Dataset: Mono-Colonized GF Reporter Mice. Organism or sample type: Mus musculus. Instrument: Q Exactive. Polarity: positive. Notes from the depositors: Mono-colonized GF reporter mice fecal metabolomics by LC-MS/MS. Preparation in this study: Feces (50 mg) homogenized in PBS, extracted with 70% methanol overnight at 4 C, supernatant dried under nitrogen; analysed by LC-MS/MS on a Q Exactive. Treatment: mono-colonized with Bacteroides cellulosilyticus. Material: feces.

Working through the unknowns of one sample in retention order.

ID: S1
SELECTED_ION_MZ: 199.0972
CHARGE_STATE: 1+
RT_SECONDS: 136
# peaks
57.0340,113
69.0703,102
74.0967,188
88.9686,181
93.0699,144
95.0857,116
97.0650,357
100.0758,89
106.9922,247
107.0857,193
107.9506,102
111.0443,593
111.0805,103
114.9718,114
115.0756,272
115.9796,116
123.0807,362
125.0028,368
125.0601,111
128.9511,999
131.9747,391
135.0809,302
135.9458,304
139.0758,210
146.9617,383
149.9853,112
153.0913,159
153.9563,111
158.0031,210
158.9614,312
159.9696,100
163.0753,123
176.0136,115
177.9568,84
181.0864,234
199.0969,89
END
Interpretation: Composition C10H15O4+; not identified further. This scan alone may not settle the call. Much of the strong signal is not assigned to this ion.

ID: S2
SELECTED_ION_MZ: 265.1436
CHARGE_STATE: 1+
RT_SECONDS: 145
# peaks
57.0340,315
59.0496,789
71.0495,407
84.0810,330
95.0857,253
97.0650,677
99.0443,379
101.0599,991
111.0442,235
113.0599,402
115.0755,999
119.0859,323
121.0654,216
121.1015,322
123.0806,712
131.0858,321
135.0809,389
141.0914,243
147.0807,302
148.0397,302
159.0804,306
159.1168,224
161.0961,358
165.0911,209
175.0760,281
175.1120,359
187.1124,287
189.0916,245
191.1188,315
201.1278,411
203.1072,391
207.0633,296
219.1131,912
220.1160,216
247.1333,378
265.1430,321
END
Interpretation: Losses from the precursor: H2O to 247.1333, CH2O2 + H2O to 201.1278, C6H10O4 to 119.0859. By mass alone: 159.1168 C12H15+, 141.0914 C8H13O2+, 135.0809 C9H11O+, 131.0858 C10H11+, 123.0806 C8H11O+, 121.1015 C9H13+, 121.0654 C8H9O+, 119.0859 C9H11+, 115.0755 C6H11O2+, 113.0599 C6H9O2+, 111.0442 C6H7O2+, 101.0599 C5H9O2+, 99.0443 C5H7O2+, 97.0650 C6H9O+, 95.0857 C7H11+, 84.0810 C5H10N+, 71.0495 C4H7O+, 59.0496 C3H7O+, 57.0340 C3H5O+. Possible markers: 84.0810 (lysine or pipecolate immonium).

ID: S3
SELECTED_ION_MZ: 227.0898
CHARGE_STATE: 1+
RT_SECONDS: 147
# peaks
69.0703,75 <C5H9+ (loss of C4H7NaO5)>
81.0701,80 <C6H9+ (loss of C3H7NaO5)>
90.9768,215
93.0702,112 <C7H9+ (loss of C2H7NaO5)>
95.0492,105 <C6H7O+ (loss of C3H9NaO4)>
95.0857,115 <C7H11+ (loss of C2H5NaO5)>
97.0649,149 <C6H9O+ (loss of C3H7NaO4)>
100.1122,999
107.0859,265 <C8H11+ (loss of CH5NaO5)>
109.0651,381 <C7H9O+ (loss of C2H7NaO4)>
111.0443,137 <C6H7O2+ (loss of C3H9NaO3)>
111.0808,132 <C7H11O+ (loss of C2H5NaO4)>
113.0599,77 <C6H9O2+ (loss of C3H7NaO3)>
121.1014,190
123.0807,519 <C8H11O+ (loss of CH5NaO4)>
125.0601,146 <C7H9O2+ (loss of C2H7NaO3)>
125.0965,88 <C8H13O+ (loss of CH3NaO4)>
133.1016,98
145.1016,96
149.0966,130
151.0757,104 <C9H11O2+ (loss of H5NaO3)>
151.1121,85
153.0529,82 <C6H10NaO3+ (loss of C3H6O2)>
153.0914,140 <C9H13O2+ (loss of H3NaO3)>
163.1118,85
163.9404,131
165.0913,82
167.0706,114 <C9H11O3+ (loss of H5NaO2)>
167.1072,132
169.0862,303 <C9H13O3+ (loss of H3NaO2)>
175.1121,75
191.1072,105
199.0871,233
209.1175,100
209.1653,153
227.0907,93 <precursor>
END
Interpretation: Tentative composition C9H16NaO5+. This ion alone may not settle the call. Estimated probability 0.62.

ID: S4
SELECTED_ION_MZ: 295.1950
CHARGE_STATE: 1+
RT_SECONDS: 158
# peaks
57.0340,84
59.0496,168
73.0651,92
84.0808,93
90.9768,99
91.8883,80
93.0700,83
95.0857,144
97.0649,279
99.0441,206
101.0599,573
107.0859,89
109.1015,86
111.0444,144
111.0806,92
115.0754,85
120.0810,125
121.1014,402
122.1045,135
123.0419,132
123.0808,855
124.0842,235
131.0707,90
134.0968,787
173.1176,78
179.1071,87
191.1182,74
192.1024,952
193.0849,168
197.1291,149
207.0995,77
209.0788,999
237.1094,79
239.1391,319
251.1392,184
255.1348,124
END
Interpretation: Tentative composition C13H28NO6+. What was isolated is the M+1 isotope of that ion. Estimated probability 0.56.

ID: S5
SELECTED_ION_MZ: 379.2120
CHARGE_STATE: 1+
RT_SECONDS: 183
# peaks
55.0547,119 <C4H7+>
59.0497,175 <C3H7O+>
71.0494,109 <C4H7O+>
74.0967,419
81.0700,106 <C6H9+>
85.0286,121 <C4H5O2+>
93.0700,149 <C7H9+>
95.0857,229 <C7H11+>
97.0650,999 <C6H9O+>
99.0442,483 <C5H7O2+>
99.0807,168 <C6H11O+>
101.0600,244 <C5H9O2+>
109.0650,280 <C7H9O+>
111.0807,117 <C7H11O+>
113.0599,193 <C6H9O2+>
115.0757,368 <C6H11O2+>
121.0651,913 <C8H9O+>
121.1015,200 <C9H13+>
123.0807,440 <C8H11O+>
125.0603,164 <C7H9O2+>
125.0962,110 <C8H13O+>
135.0810,201 <C9H11O+>
137.0968,127 <C9H13O+>
141.0914,119 <C8H13O2+>
147.1173,199 <C11H15+>
157.0861,176 <C8H13O3+>
157.1012,123 <C12H13+>
163.1120,131 <C11H15O+>
268.1816,136 <C19H24O+•>
279.1754,130 <C20H23O+ (loss of CH8O5)>
297.1854,118 <C20H25O2+ (loss of CH6O4)>
299.0295,271
307.1703,136 <C21H23O2+ (loss of H8O4)>
325.1806,243 <C21H25O3+ (loss of 3 H2O)>
343.1906,282 <C21H27O4+ (loss of 2 H2O)>
379.2119,503 <precursor>
END
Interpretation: C21H31O6+; most likely C21H30O6 as [M+H]+. No structure assigned. Likely class: Steroids and steroid derivatives. Estimated probability 0.89.
Structure candidates for C21H30O6 [M+H]+, most likely first: CC12CCC(=O)C=C1CCC1C2C(O)CC2(C)C1CCC2(O)C(=O)C(O)O: 0.07 | CC12CCC(=O)C=C1CCC1C2C(O)CC23COC(O)(CO)C2(O)CCC13: 0.05 | none of these: 0.88

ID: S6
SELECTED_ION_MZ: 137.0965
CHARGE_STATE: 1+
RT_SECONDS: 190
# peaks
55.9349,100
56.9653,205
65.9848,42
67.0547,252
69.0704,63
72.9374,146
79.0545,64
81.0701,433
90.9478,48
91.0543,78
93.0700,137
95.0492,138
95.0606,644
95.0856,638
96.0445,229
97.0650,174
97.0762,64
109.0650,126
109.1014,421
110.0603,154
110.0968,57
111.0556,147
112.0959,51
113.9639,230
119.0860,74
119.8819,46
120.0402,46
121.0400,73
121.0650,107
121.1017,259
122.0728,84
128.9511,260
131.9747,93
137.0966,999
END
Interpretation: Composition C9H13O+; not identified further.

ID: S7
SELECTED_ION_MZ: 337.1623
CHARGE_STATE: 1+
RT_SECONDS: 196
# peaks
55.0547,63 <C4H7+>
69.0703,102 <C5H9+>
71.0496,48 <C4H7O+>
73.0652,63 <C4H9O+>
79.0545,42 <C6H7+>
81.0701,44 <C6H9+>
83.0493,72 <C5H7O+>
85.0648,55 <C5H9O+>
91.8892,61
93.0701,96 <C7H9+>
95.0492,81 <C6H7O+>
95.0856,81 <C7H11+>
97.0649,299 <C6H9O+>
99.0442,134 <C5H7O2+>
101.0599,140 <C5H9O2+>
109.0652,70 <C7H9O+>
109.1015,64 <C8H13+>
111.0056,99 <C3H4NaO3+>
111.0808,102 <C7H11O+>
113.0601,211 <C6H9O2+>
115.0756,91 <C6H11O2+>
123.0808,163 <C8H11O+>
125.0599,52 <C7H9O2+>
135.0806,43 <C9H11O+>
137.0966,46 <C9H13O+>
199.9669,44
209.0790,136 <C9H14NaO4+ (loss of C7H12O2)>
223.0947,66 <C10H16NaO4+ (loss of C6H10O2)>
231.1362,66 <C13H20NaO2+ (loss of C3H6O4)>
249.1462,456 <C13H22NaO3+ (loss of C3H4O3)>
250.1498,84
275.1620,76 <C15H24NaO3+ (loss of CH2O3)>
279.1574,47 <C14H24NaO4+ (loss of C2H2O2)>
291.1569,83 <C15H24NaO4+ (loss of CH2O2)>
319.1524,67 <C16H24NaO5+ (loss of H2O)>
337.1626,999 <precursor>
END
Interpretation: C16H26NaO6+; most likely C16H26O6 as [M+Na]+. No structure assigned. Estimated probability 0.81.

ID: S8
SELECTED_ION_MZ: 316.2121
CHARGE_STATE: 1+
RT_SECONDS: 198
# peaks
55.0547,51 <C4H7+>
57.0340,88 <C3H5O+>
59.0497,95 <C3H7O+>
69.0702,62 <C5H9+>
73.0652,49 <C4H9O+>
81.0703,43 <C6H9+>
85.0288,41 <C4H5O2+>
85.0651,42 <C5H9O+>
95.0856,236 <C7H11+>
97.0649,863 <C6H9O+>
99.0442,999 <C5H7O2+>
99.0806,356 <C6H11O+>
100.0475,54
101.0599,238 <C5H9O2+>
107.0857,54 <C8H11+>
109.0651,126 <C7H9O+>
109.1014,85 <C8H13+>
111.0443,75 <C6H7O2+>
111.0807,108 <C7H11O+>
113.0599,643 <C6H9O2+>
115.0757,247 <C6H11O2+>
121.1015,71 <C9H13+ (loss of C7H17NO5)>
123.0807,297 <C8H11O+ (loss of C8H19NO4)>
125.0601,50 <C7H9O2+ (loss of C9H21NO3)>
125.0965,83 <C8H13O+ (loss of C8H17NO4)>
127.0757,270 <C7H11O2+ (loss of C9H19NO3)>
137.0965,72 <C9H13O+ (loss of C7H17NO4)>
139.0758,48 <C8H11O2+ (loss of C8H19NO3)>
139.1123,50 <C9H15O+ (loss of C7H15NO4)>
141.0917,41 <C8H13O2+ (loss of C8H17NO3)>
153.0912,58 <C9H13O2+ (loss of C7H17NO3)>
155.1071,37
157.0861,249 <C8H13O3+ (loss of C8H17NO2)>
167.1072,50 <C10H15O2+ (loss of C6H15NO3)>
169.0862,54 <C9H13O3+ (loss of C7H17NO2)>
283.1539,50
END
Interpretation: C16H30NO5+; most likely C16H26O5 as [M+NH4]+. No structure assigned. Estimated probability 0.90.

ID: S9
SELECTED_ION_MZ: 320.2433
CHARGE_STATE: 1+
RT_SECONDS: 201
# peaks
55.0548,61 <C4H7+>
57.0341,50 <C3H5O+>
59.0496,110 <C3H7O+>
69.0339,60 <C4H5O+>
69.0703,50 <C5H9+>
71.0495,34
73.0651,34
81.0701,43 <C6H9+>
85.0650,66 <C5H9O+>
91.8889,41
95.0856,119 <C7H11+>
97.0649,296 <C6H9O+>
97.1012,41 <C7H13+>
98.0682,37
99.0442,193 <C5H7O2+>
99.0806,999 <C6H11O+>
100.0476,49
100.0840,68
101.0598,239 <C5H9O2+>
107.0858,61 <C8H11+>
109.0650,66 <C7H9O+>
109.1015,47 <C8H13+>
111.0444,36
111.0807,60 <C7H11O+>
113.0599,144 <C6H9O2+>
115.0757,147 <C6H11O2+>
121.1014,127 <C9H13+ (loss of C7H21NO5)>
123.0808,100 <C8H11O+ (loss of C8H23NO4)>
123.1171,54 <C9H15+ (loss of C7H19NO5)>
125.0599,38
125.0966,65 <C8H13O+ (loss of C8H21NO4)>
127.0758,109 <C7H11O2+ (loss of C9H23NO3)>
137.0964,46 <C9H13O+ (loss of C7H21NO4)>
139.1121,101 <C9H15O+ (loss of C7H19NO4)>
149.0966,42 <C10H13O+ (loss of C6H21NO4)>
195.1022,106
END
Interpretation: C16H34NO5+; most likely C16H30O5 as [M+NH4]+. No structure assigned. Estimated probability 0.77.

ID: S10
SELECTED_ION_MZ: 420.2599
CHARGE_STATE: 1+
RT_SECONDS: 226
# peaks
55.0548,86 <C4H7+>
57.0340,100 <C3H5O+>
59.0497,117 <C3H7O+>
71.0495,99 <C4H7O+>
74.0967,308
80.9481,163
83.0495,77 <C5H7O+>
85.0286,148 <C4H5O2+>
85.0649,84 <C5H9O+>
90.9767,88
93.0699,94 <C7H9+>
95.0491,95 <C6H7O+>
95.0858,263 <C7H11+>
97.0650,639 <C6H9O+>
99.0441,494 <C5H7O2+>
99.0806,161 <C6H11O+>
101.0599,180 <C5H9O2+>
107.0858,100 <C8H11+>
109.0650,142 <C7H9O+>
109.1013,81 <C8H13+>
111.0444,79 <C6H7O2+>
111.0808,250 <C7H11O+>
113.0600,321 <C6H9O2+>
115.0756,148 <C6H11O2+>
119.0858,103 <C9H11+>
121.1015,109 <C9H13+>
123.0806,466 <C8H11O+>
123.1171,85 <C9H15+>
125.0601,97 <C7H9O2+>
139.0759,120 <C8H11O2+>
141.0916,87 <C8H13O2+>
153.0912,76 <C9H13O2+>
195.1388,80 <C12H19O2+>
227.1069,999 <C15H15O2+ (loss of C5H23NO6)>
228.1103,88
277.2165,125 <C18H29O2+ (loss of C2H9NO6)>
END
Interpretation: Tentative composition C20H38NO8+. Estimated probability 0.80.

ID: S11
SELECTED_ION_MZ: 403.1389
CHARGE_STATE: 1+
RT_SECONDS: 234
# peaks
55.0548,27
74.0968,40
80.9480,30
81.0701,44 <C6H9+>
85.0286,83 <C4H5O2+>
90.9766,26
91.0543,53 <C7H7+>
93.0700,35
95.0856,44 <C7H11+>
97.0650,140 <C6H9O+>
99.0442,78 <C5H7O2+>
99.0805,29
101.0599,38
109.0650,36
109.1015,25
111.0442,30
111.0808,30
113.0234,36
113.0599,64 <C6H9O2+>
115.0757,57 <C6H11O2+>
117.0702,94 <C9H9+>
121.0650,25
121.1015,49 <C9H13+>
123.0807,104 <C8H11O+>
125.0966,26
131.0342,35
137.0966,36
143.0861,33
149.0601,98 <C9H9O2+>
149.0965,26
167.0860,27
227.1068,999 <C15H15O2+ (loss of C6H8O6)>
228.1101,205
239.1071,29
251.1073,47 <C17H15O2+ (loss of C4H8O6)>
292.1098,41
END
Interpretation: C21H23O8+; most likely C21H22O8 as [M+H]+. No structure assigned. Estimated probability 0.89.
Structure candidates for C21H22O8 [M+H]+, most likely first: COc1cc(C=Cc2ccccc2)cc(OC2OC(C(=O)O)C(O)C(O)C2O)c1 (in silico): 0.14 | none of these: 0.86

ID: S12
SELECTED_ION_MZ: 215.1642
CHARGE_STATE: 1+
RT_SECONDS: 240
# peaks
55.0547,53 <C4H7+ (loss of C8H16O3)>
57.0704,34
67.0548,31
69.0702,224 <C5H9+ (loss of C7H14O3)>
71.0495,36
72.0811,59
73.0651,170 <C4H9O+ (loss of C8H14O2)>
80.9481,999
81.0701,182 <C6H9+ (loss of C6H14O3)>
83.0495,26
83.0858,38
85.0650,39
86.0394,26
86.0769,25
90.9767,228
95.0857,423 <C7H11+ (loss of C5H12O3)>
97.0648,161 <C6H9O+ (loss of C6H14O2)>
97.1014,64 <C7H13+ (loss of C5H10O3)>
98.0964,26
99.0443,48 <C5H7O2+ (loss of C7H16O)>
100.1123,112
109.1014,323 <C8H13+ (loss of C4H10O3)>
111.0809,32
111.1172,87 <C8H15+ (loss of C4H8O3)>
115.0758,26
121.1015,56 <C9H13+ (loss of C3H10O3)>
123.0806,175
123.1172,52 <C9H15+ (loss of C3H8O3)>
126.1278,32
147.1176,27
151.1484,848 <C11H19+ (loss of CH2O2 + H2O)>
152.1517,107
161.1323,42 <C12H17+ (loss of 3 H2O)>
179.1432,30
179.8531,30
198.1501,37
END
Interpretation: C12H23O3+; most likely C12H22O3 as [M+H]+. No structure assigned. Estimated probability 0.95.

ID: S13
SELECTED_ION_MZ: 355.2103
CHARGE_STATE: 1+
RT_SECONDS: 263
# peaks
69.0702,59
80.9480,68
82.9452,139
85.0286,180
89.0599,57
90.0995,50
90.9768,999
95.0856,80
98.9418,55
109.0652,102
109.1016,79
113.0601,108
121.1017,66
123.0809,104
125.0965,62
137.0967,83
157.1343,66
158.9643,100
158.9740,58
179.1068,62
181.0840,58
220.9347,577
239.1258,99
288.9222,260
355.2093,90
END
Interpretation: By mass alone: 157.1343 C8H17N2O+, 137.0967 C9H13O+, 125.0965 C8H13O+, 123.0809 C8H11O+, 121.1017 C9H13+, 113.0601 C6H9O2+, 109.1016 C8H13+, 109.0652 C7H9O+, 95.0856 C7H11+, 89.0599 C4H9O2+, 85.0286 C4H5O2+, 69.0702 C5H9+.

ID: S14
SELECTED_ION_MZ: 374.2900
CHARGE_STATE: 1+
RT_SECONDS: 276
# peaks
55.0547,225 <C4H7+>
57.0704,362 <C4H9+>
69.0701,320 <C5H9+>
76.9661,132
81.0702,247 <C6H9+>
83.0858,317 <C6H11+>
85.0287,137 <C4H5O2+>
90.9767,461
95.0856,302 <C7H11+>
97.0650,499 <C6H9O+>
99.0441,849 <C5H7O2+>
99.0804,257 <C6H11O+>
101.0599,410 <C5H9O2+>
107.0856,460 <C8H11+>
109.1015,574 <C8H13+>
111.0806,276 <C7H11O+>
113.0598,219 <C6H9O2+>
121.1016,540 <C9H13+>
123.0811,284 <C8H11O+>
123.1171,999 <C9H15+>
125.0964,293 <C8H13O+>
127.1118,332 <C8H15O+>
133.1017,185 <C10H13+>
157.0869,153 <C8H13O3+>
163.1482,387 <C12H19+>
209.1291,324
212.1270,135
219.7962,158
254.2481,816 <C16H32NO+ (loss of C4H8O4)>
255.2520,280
292.2010,189
293.1858,223
302.1861,502
305.1630,136
342.3695,138
END
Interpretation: Tentative composition C20H40NO5+. This ion alone may not settle the call. Estimated probability 0.87.

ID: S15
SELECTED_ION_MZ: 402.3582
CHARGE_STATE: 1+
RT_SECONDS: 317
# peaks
57.0704,25
71.0860,25
80.9481,48
90.9768,35
95.0856,20
97.0649,34
99.0442,28
109.1014,29
121.1016,22
283.2633,999 <C18H35O2+ (loss of C5H13NO2)>
283.7549,22
284.2666,201
383.3750,22
390.0284,21
402.3575,227 <precursor>
END
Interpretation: [M]+ of C23H48NO4; a weak lead is 2-hexadecanoyloxyethyl-bis(2-hydroxyethyl)-methylazanium, CCCCCCCCCCCCCCCC(=O)OCC[N+](C)(CCO)CCO or something close to it. Estimated probability 0.68.
Structure candidates, most likely first: 2-hexadecanoyloxyethyl-bis(2-hydroxyethyl)-methylazanium, CCCCCCCCCCCCCCCC(=O)OCC[N+](C)(CCO)CCO as [M]+: 0.68 | 2-[2-[2-(methylamino)ethoxy]ethoxy]ethyl hexadecanoate, CCCCCCCCCCCCCCCC(=O)OCCOCCOCCNC as [M+H]+: 0.05 | none of these: 0.27

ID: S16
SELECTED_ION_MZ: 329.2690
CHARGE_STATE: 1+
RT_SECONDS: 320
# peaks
55.0548,76 <C4H7+>
60.0449,185
67.0546,553 <C5H7+>
69.0703,210 <C5H9+>
71.0495,101 <C4H7O+>
79.0546,133 <C6H7+>
81.0701,999 <C6H9+>
83.0858,217 <C6H11+>
85.0650,126 <C5H9O+>
93.0700,165 <C7H9+>
95.0856,919 <C7H11+>
96.0890,79
97.1013,149 <C7H13+>
105.0701,92 <C8H9+>
107.0857,153 <C8H11+>
109.1014,609 <C8H13+>
119.0858,134 <C9H11+>
121.1015,318 <C9H13+>
123.1171,334 <C9H15+>
131.0859,94 <C10H11+ (loss of C9H26O4)>
133.1015,177 <C10H13+ (loss of C9H24O4)>
135.1172,175 <C10H15+ (loss of C9H22O4)>
137.1330,147 <C10H17+ (loss of C9H20O4)>
145.1016,92 <C11H13+ (loss of C8H24O4)>
147.1172,238 <C11H15+ (loss of C8H22O4)>
149.1328,131 <C11H17+ (loss of C8H20O4)>
159.1171,78 <C12H15+ (loss of C7H22O4)>
161.1327,134 <C12H17+ (loss of C7H20O4)>
165.1276,118 <C11H17O+ (loss of C8H20O3)>
173.1176,85 <C9H17O3+ (loss of C10H20O)>
179.1434,90 <C12H19O+ (loss of C7H18O3)>
243.2103,105 <C18H27+ (loss of CH10O4)>
261.2216,304 <C18H29O+ (loss of CH8O3)>
279.2322,579 <C18H31O2+ (loss of CH6O2)>
280.2354,114
312.3257,136
END
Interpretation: C19H37O4+; most likely C19H36O4 as [M+H]+. No structure assigned. Estimated probability 0.85.

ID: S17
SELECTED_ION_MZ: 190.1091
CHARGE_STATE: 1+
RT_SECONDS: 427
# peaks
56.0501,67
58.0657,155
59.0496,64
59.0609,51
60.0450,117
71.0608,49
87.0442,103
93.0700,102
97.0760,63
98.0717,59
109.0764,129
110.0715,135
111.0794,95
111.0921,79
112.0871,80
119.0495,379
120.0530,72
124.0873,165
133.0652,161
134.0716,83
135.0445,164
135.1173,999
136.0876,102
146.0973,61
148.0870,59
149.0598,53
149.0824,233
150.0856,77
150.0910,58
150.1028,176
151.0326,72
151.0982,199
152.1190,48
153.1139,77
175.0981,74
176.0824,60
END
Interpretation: Composition C9H12N5+; not identified further. This scan alone may not settle the call. Much of the strong signal is not assigned to this ion.
